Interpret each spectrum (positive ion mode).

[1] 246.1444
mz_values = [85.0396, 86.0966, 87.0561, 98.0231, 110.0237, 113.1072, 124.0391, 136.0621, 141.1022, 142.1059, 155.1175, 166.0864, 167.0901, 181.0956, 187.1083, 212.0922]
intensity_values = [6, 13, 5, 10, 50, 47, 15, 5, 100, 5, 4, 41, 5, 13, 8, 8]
annotation = ["C3H5N2O+", "C5H12N+", "C3H7N2O+", "C4H4NO2+", "C5H4NO2+", "C6H13N2+", "C6H6NO2+", "", "C7H13N2O+", "", "C8H15N2O+ (loss of C2H5NO3)", "C9H12NO2+ (loss of CH8N2O2)", "", "", "C8H15N2O3+ (loss of C2H5NO)", ""]
Call: [M+H]+ of C10H19N3O4; a weak lead is Asn-Leu, CC(C)CC(NC(=O)C(N)CC(N)=O)C(=O)O or something close to it. Likely class: Carboxylic acids and derivatives. RT = 0.6 min.
Structure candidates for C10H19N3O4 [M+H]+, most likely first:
  64% Asn-Leu, CC(C)CC(NC(=O)C(N)CC(N)=O)C(=O)O
  4% Asparaginyl-Isoleucine, CCC(C)C(NC(=O)C(N)CC(N)=O)C(=O)O
  32% not listed

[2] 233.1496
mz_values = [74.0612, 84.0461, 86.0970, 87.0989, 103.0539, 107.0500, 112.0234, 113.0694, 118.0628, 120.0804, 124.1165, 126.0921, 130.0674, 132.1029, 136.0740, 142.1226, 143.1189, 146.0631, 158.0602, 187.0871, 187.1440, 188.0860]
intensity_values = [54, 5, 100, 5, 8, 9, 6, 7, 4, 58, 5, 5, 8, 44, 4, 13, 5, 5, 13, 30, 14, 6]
annotation = ["", "", "C5H12N+", "", "C8H7+", "C7H7O+", "", "", "", "C8H10N+", "", "C7H12NO+", "", "C6H14NO2+", "", "C8H16NO+ (loss of C2H5NO3)", "C7H15N2O+ (loss of C3H6O3)", "", "", "", "C9H19N2O2+ (loss of CH2O2)", ""]
Call: [M+H]+ of C10H20N2O4; a weak lead is Threonylleucine, CC(C)CC(NC(=O)C(N)C(C)O)C(=O)O or something close to it. Likely class: Carboxylic acids and derivatives. RT = 0.6 min.
Structure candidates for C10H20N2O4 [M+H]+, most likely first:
  48% Threonylleucine, CC(C)CC(NC(=O)C(N)C(C)O)C(=O)O
  7% Thr-Ile, CCC(C)C(NC(=O)C(N)C(C)O)C(=O)O
  45% not listed

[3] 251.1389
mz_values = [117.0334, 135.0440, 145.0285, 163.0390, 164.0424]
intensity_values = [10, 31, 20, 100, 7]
annotation = ["C8H5O+", "C8H7O2+ (*C=Cc1ccc(O)c(O)c1)", "", "C9H7O3+ caffeoyl acylium", ""]
Call: Likely Caffeoyl putrescin, NCCCCNC(=O)C=Cc1ccc(O)c(O)c1 (C13H18N2O3, [M+H]+). Likely class: Cinnamic acids and derivatives. RT = 0.7 min.
Structure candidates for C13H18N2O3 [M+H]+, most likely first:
  88% Caffeoyl putrescin, NCCCCNC(=O)C=Cc1ccc(O)c(O)c1
  12% not listed

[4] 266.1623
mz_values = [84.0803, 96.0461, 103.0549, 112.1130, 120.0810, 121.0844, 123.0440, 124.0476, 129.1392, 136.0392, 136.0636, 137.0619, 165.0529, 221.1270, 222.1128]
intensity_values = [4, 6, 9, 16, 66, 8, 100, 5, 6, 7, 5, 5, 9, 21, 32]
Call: Low-mass fragments fit 129.1392 C7H17N2+, 120.0810 C8H10N+, 103.0549 C8H7+. Commonly read as 120.0810 (phenylalanine immonium), though other structures fit. No formula scored well. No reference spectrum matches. RT = 1.8 min

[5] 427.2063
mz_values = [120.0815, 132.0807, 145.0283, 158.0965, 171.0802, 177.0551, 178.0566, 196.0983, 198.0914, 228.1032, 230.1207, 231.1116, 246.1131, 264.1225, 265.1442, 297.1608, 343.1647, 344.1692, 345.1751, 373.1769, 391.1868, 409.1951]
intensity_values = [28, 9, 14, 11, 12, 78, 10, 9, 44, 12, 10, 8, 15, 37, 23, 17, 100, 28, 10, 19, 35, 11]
annotation = ["C8H10N+", "C9H10N+", "C9H5O2+", "C11H12N+", "C12H11O+", "C10H9O3+", "", "", "C13H12NO+", "C14H14NO2+", "", "", "C14H16NO3+", "C14H18NO4+", "C15H21O4+", "C18H21N2O2+", "C19H23N2O4+ (loss of CH8O4)", "", "", "C20H25N2O5+ (loss of 3 H2O)", "C20H27N2O6+ (loss of 2 H2O)", ""]
Call: Best ion formula, uncertain: C20H31N2O8+. A better scan would help confirm this. RT = 1.9 min.
Structure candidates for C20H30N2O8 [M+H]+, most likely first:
  13% COc1cc(C=CC(=O)NCCCCNCC(=O)C(O)C(O)C(O)CO)ccc1O (in silico)
  87% not listed

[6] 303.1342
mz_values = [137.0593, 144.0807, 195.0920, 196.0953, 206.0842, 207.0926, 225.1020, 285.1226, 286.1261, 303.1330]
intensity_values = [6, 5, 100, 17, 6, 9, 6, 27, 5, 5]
annotation = ["C8H9O2+", "C10H10N+", "C13H11N2+", "", "", "C14H11N2+ (loss of C2H8O4)", "C14H13N2O+ (loss of C2H6O3)", "", "", "precursor"]
Call: [M+H]+ of C16H18N2O4; best candidate, uncertain: Aspergillspin B, OCC(O)C(O)CC(O)c1nccc2c1[nH]c1ccccc12. Likely class: Harmala alkaloids. RT = 2.4 min.
Structure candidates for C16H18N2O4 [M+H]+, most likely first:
  62% Aspergillspin B, OCC(O)C(O)CC(O)c1nccc2c1[nH]c1ccccc12
  38% not listed

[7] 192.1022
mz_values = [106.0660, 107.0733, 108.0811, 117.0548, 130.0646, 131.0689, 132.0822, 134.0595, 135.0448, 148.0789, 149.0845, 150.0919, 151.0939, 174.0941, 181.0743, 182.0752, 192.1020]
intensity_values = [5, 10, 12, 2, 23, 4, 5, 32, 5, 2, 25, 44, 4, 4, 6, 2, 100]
annotation = ["C7H8N+ (loss of C4H6O2)", "C7H9N+•", "C7H10N+ (loss of C4H4O2)", "", "C9H8N+ (loss of C2H6O2)", "", "", "C8H8NO+ (loss of C3H6O)", "C8H7O2+ (loss of C3H7N)", "", "C9H11NO+•", "C9H12NO+ (loss of C2H2O)", "", "", "", "", "precursor"]
Call: Best ion formula, uncertain: C11H14NO2+. The call may need more than this one scan. RT = 2.8 min

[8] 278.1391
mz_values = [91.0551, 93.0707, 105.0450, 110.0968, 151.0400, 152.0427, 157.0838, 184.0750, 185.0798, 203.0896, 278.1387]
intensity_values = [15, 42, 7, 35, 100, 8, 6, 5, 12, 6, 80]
annotation = ["C7H7+", "C7H9+", "", "C7H12N+", "C8H7O3+", "", "", "", "", "", "precursor"]
Call: [M+H]+ of C15H19NO4; best candidate, uncertain: Convolidine, COc1cc(C(=O)OC2CC3CCC(C2)N3)ccc1O. RT = 3.1 min.
Structure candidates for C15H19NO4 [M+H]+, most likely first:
  58% Convolidine, COc1cc(C(=O)OC2CC3CCC(C2)N3)ccc1O
  42% not listed

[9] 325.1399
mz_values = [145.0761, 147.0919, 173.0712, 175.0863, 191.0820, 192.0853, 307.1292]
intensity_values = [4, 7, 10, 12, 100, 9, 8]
annotation = ["C9H9N2+", "C9H11N2+", "C10H9N2O+", "C10H11N2O+", "C10H11N2O2+ (*n1c(=O)c(=O)[nH]c2cc(C)c(C)cc21)", "", "C15H19N2O5+ (loss of H2O)"]
Call: Likely Quinoxalinedione + 2Methyl +, Cc1cc2[nH]c(=O)c(=O)n(CC(O)C(O)C(O)CO)c2cc1C (C15H20N2O6, [M+H]+). RT = 3.2 min.
Structure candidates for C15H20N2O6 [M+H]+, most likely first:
  79% Quinoxalinedione + 2Methyl +, Cc1cc2[nH]c(=O)c(=O)n(CC(O)C(O)C(O)CO)c2cc1C
  5% Cc1cc2[nH]c(=O)c(=O)[nH]c2c(CC(O)C(O)C(O)CO)c1C
  16% not listed

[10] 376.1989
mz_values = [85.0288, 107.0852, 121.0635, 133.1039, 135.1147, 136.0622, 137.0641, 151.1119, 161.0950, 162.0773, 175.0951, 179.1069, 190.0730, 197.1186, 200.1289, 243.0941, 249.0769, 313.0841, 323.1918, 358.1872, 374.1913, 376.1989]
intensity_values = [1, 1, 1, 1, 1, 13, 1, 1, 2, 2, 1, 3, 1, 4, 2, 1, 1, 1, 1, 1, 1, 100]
annotation = ["C4H5O2+", "C8H11+", "", "", "", "C5H6N5+", "", "C10H15O+", "C9H11N3+•", "", "", "C11H15O2+", "C8H8N5O+", "C11H17O3+", "C10H18NO3+", "", "", "", "", "C18H24N5O3+ (loss of H2O)", "", "precursor"]
Call: Best ion formula, uncertain: C18H26N5O4+. RT = 3.3 min

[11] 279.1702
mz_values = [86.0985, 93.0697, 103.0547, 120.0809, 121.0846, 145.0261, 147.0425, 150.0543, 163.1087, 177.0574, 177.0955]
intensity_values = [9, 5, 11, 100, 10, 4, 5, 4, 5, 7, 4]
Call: Formula candidates: C15H23N2O3+ 0.72. If right, neutral C15H22N2O3, [M+H]+. If C15H23N2O3+: assigned ions: 163.1087 C6H15N2O3+, 150.0543 C8H8NO2+, 120.0809 C8H10N+, 103.0547 C8H7+, 93.0697 C7H9+. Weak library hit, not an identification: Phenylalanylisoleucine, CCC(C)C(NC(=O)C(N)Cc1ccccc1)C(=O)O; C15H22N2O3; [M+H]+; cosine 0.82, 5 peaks. RT = 3.3 min

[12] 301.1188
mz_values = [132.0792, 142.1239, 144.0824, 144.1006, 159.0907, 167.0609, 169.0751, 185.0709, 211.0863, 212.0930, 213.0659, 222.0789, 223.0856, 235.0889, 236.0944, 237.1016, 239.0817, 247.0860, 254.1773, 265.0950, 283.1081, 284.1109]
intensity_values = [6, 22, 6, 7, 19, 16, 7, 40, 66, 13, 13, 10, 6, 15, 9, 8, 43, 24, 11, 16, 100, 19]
annotation = ["", "", "", "", "", "C11H7N2+", "", "C11H9N2O+", "C13H11N2O+ (loss of C3H6O3)", "C10H14NO4+ (loss of C6H3N)", "C12H9N2O2+ (loss of C4H8O2)", "C14H10N2O+•", "", "", "", "", "C14H11N2O2+ (loss of C2H6O2)", "", "", "", "C16H15N2O3+ (loss of H2O)", ""]
Call: [M+H]+ of C16H16N2O4; best candidate, uncertain: 3,4,5-trihydroxy-1-(9H-pyrido[3,4-b]indol-1-yl)pentan-1-one, O=C(CC(O)C(O)CO)c1nccc2c1[nH]c1ccccc12. Likely class: Harmala alkaloids. RT = 3.3 min.
Structure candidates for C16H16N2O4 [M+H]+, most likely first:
  59% 3,4,5-trihydroxy-1-(9H-pyrido[3,4-b]indol-1-yl)pentan-1-one, O=C(CC(O)C(O)CO)c1nccc2c1[nH]c1ccccc12
  3% 3,4,5-trihydroxy-2-(9H-pyrido[3,4-b]indol-1-yl)pentanal, O=CC(c1nccc2c1[nH]c1ccccc12)C(O)C(O)CO
  38% not listed

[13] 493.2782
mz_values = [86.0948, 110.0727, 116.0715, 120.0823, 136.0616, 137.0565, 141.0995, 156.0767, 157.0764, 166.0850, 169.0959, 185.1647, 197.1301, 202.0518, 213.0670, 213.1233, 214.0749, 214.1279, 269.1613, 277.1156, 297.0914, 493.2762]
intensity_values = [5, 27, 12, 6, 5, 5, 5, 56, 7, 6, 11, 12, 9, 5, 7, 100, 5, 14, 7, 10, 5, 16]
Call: Low-mass fragments fit 157.0764 C10H9N2+, 156.0767 C6H10N3O2+, 116.0715 C5H10NO2+. No formula scored well. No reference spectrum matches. RT = 3.4 min

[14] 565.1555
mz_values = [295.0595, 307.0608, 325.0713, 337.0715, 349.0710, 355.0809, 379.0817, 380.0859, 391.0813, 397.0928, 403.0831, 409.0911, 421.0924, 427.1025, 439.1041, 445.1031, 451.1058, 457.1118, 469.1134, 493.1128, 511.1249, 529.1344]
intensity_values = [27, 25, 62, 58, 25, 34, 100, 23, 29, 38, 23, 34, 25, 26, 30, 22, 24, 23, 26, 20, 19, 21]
annotation = ["C17H11O5+", "C18H11O5+", "C18H13O6+", "C19H13O6+", "", "C19H15O7+", "", "", "", "C21H17O8+", "C23H15O7+", "", "C23H17O8+", "C22H19O9+", "C23H19O9+", "", "", "", "C24H21O10+ (loss of C2H8O4)", "C26H21O10+ (loss of H8O4)", "C26H23O11+ (loss of 3 H2O)", "C26H25O12+ (loss of 2 H2O)"]
Call: Ion formula C26H29O14+; adduct and structure open. RT = 3.6 min

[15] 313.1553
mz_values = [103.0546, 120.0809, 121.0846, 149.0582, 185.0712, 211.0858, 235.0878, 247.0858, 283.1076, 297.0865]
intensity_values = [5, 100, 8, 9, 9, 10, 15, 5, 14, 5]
annotation = ["C8H7+", "C8H10N+", "", "", "C11H9N2O+", "", "C15H11N2O+ (loss of C3H10O2)", "", "C16H15N2O3+ (loss of C2H6)", ""]
Call: [M+H]+ of C18H20N2O3; a weak lead is Phe-Phe, NC(Cc1ccccc1)C(=O)NC(Cc1ccccc1)C(=O)O or something close to it. RT = 3.7 min.
Structure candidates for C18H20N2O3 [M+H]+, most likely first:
  63% Phe-Phe, NC(Cc1ccccc1)C(=O)NC(Cc1ccccc1)C(=O)O
  37% not listed

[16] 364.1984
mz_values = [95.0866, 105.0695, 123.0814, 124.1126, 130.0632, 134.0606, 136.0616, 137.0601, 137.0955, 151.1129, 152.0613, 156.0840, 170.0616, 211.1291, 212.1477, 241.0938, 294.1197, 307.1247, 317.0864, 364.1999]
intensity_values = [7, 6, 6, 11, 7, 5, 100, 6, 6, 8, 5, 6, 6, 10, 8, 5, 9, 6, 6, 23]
annotation = ["C7H11+", "C8H9+", "C8H11O+", "C8H14N+", "", "C8H8NO+", "", "C8H9O2+", "C9H13O+", "C10H15O+", "", "", "", "", "", "C9H13N4O4+", "C12H16N5O4+ (loss of C5H10)", "", "", "precursor"]
Call: Best ion formula, uncertain: C17H26N5O4+. RT = 3.9 min

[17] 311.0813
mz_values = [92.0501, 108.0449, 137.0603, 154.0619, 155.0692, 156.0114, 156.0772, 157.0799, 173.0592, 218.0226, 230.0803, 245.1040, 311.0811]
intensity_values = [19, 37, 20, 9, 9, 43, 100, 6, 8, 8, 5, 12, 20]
annotation = ["C6H6N+ (*c1ccc(N)cc1)", "C6H6NO+", "C8H9O2+", "C6H8N3O2+ (*Nc1cc(OC)nc(OC)n1)", "", "C6H6NO2S+ (*S(=O)(=O)c1ccc(N)cc1)", "C6H10N3O2+ (*Nc1cc(OC)nc(OC)n1)", "", "", "C6H8N3O4S+ (*S(=O)(=O)Nc1cc(OC)nc(OC)n1)", "", "C12H13N4O2+ (loss of H2O2S)", "precursor"]
Call: Likely Sulfadimethoxine, COc1cc(NS(=O)(=O)c2ccc(N)cc2)nc(OC)n1 (C12H14N4O4S, [M+H]+). Likely class: Benzene and substituted derivatives. RT = 4.4 min.
Structure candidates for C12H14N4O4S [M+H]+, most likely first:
  79% Sulfadimethoxine, COc1cc(NS(=O)(=O)c2ccc(N)cc2)nc(OC)n1
  9% sulphamoprine, COc1cc(OC)nc(NS(=O)(=O)c2ccc(N)cc2)n1
  5% Sulfadoxine, COc1ncnc(NS(=O)(=O)c2ccc(N)cc2)c1OC
  7% not listed

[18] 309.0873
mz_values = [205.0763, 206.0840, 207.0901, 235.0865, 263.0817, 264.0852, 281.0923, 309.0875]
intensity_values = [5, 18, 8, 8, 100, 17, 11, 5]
annotation = ["C14H9N2+", "C14H10N2+•", "", "C15H11N2O+ (loss of C2H2O3)", "C16H11N2O2+ (loss of CH2O2)", "", "C16H13N2O3+ (loss of CO)", "precursor"]
Call: Likely Flazin, O=C(O)c1cc2c([nH]c3ccccc32)c(-c2ccc(CO)o2)n1 (C17H12N2O4, [M+H]+). Likely class: Harmala alkaloids. RT = 4.6 min.
Structure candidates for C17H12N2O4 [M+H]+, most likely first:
  81% Flazin, O=C(O)c1cc2c([nH]c3ccccc32)c(-c2ccc(CO)o2)n1
  19% not listed

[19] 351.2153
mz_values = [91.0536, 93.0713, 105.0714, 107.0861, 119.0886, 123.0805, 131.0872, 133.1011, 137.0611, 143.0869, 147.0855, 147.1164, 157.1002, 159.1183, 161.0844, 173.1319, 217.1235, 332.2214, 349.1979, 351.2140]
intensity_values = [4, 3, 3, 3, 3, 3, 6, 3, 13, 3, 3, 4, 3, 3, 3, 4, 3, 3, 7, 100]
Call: Low-mass fragments fit 133.1011 C10H13+, 123.0805 C8H11O+, 107.0861 C8H11+. No formula scored well. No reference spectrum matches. RT = 4.9 min

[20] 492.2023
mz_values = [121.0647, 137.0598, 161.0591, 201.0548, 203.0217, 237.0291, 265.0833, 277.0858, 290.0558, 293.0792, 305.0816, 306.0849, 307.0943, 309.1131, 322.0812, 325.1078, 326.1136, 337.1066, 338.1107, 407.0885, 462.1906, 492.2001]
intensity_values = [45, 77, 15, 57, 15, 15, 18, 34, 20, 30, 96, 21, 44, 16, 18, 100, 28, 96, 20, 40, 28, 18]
annotation = ["C8H9O+", "C8H9O2+", "C10H9O2+", "C12H9O3+", "", "", "", "C18H13O3+", "", "", "C19H13O4+", "", "", "C19H17O4+", "", "C19H17O5+", "", "C20H17O5+", "", "", "C27H28NO6+ (loss of CH2O)", "precursor"]
Call: [M+H]+ of C28H29NO7; best candidate, uncertain: COc1cc(C2Oc3c(OC)cc(C=CC(=O)NCCc4ccc(O)cc4)cc3C2CO)ccc1O. Likely class: 2-arylbenzofuran flavonoids. RT = 4.9 min.
Structure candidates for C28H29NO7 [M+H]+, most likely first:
  51% COc1cc(C2Oc3c(OC)cc(C=CC(=O)NCCc4ccc(O)cc4)cc3C2CO)ccc1O
  49% not listed

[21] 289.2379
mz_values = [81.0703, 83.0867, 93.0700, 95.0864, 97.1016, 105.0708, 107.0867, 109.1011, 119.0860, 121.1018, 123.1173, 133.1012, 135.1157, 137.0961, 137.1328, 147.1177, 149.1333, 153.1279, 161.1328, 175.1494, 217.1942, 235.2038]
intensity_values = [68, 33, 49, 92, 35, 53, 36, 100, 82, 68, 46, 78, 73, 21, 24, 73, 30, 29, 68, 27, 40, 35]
annotation = ["C6H9+", "", "C7H9+", "C7H11+", "C7H13+", "C8H9+", "C8H11+", "C8H13+", "C9H11+", "C9H13+", "C9H15+", "C10H13+", "", "C9H13O+", "C10H17+", "C11H15+", "C11H17+", "C10H17O+", "", "C13H19+", "", ""]
Call: C16H33O4+; most likely C16H32O4 as [M+H]+. No structure assigned. RT = 5.3 min.
Structure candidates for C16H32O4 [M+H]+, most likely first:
  6% 9,16-dihydroxy-palmitic acid, O=C(O)CCCCCCCC(O)CCCCCCCO
  5% 10,16-dihydroxyhexadecanoic acid, O=C(O)CCCCCCCCC(O)CCCCCCO
  4% 8,16-dihydroxyhexadecanoic acid, O=C(O)CCCCCCC(O)CCCCCCCCO
  85% not listed

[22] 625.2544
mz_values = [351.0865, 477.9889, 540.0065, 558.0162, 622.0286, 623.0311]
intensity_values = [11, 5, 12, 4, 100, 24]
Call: Best ion formula, uncertain: C36H37N2O8+. Much of the strong signal is not assigned to this ion. RT = 5.4 min

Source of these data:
Source given for the study: food metagenome
MS platform: maXis
Preparation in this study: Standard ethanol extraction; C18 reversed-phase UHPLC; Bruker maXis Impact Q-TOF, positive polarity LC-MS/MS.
Study design: Global FoodOmics survey of metabolites in many fruits and vegetables, extracted with ethanol. Each run is a different food item, with no experimental treatment groups, plus blanks and a standard mix.
Method: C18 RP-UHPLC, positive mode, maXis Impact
Extract: ethanol
Material: grape
Data set: GFOP - Food - Plate12 fruit vegetable
